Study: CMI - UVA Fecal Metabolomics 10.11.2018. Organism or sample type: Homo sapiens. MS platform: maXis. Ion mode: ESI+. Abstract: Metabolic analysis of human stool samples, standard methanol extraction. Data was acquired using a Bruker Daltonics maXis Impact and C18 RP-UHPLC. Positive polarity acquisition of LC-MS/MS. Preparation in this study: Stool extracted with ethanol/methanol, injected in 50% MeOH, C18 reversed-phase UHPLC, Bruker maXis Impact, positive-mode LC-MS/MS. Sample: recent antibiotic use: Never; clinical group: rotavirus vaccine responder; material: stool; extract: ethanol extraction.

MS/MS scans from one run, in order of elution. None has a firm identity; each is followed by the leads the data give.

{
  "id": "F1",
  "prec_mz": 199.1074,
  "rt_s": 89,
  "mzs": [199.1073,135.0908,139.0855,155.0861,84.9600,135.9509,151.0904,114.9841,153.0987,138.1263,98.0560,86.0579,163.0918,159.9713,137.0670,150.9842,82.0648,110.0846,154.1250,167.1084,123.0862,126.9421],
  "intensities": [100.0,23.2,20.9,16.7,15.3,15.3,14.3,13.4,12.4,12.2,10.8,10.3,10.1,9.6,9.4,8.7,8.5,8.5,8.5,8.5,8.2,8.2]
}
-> Ion formula probably C9H15N2O3+. This scan alone may not settle the call.

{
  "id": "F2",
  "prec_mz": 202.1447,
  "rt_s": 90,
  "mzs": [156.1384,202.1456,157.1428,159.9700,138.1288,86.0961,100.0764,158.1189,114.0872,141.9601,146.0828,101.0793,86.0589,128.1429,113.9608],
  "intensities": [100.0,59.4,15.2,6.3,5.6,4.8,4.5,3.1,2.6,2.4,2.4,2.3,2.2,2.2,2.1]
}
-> Ion C10H20NO3+, likely [M+H]+ of C10H19NO3; structure open. This scan alone may not settle the call. (p = 0.78)

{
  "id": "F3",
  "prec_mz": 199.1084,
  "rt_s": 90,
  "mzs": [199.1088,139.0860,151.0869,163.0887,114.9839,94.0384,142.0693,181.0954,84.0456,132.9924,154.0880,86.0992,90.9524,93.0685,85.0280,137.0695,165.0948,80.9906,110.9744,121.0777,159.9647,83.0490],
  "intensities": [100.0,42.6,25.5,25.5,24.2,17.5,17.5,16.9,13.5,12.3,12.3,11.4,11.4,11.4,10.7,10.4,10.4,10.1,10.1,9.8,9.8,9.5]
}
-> Ion formula probably C9H15N2O3+.
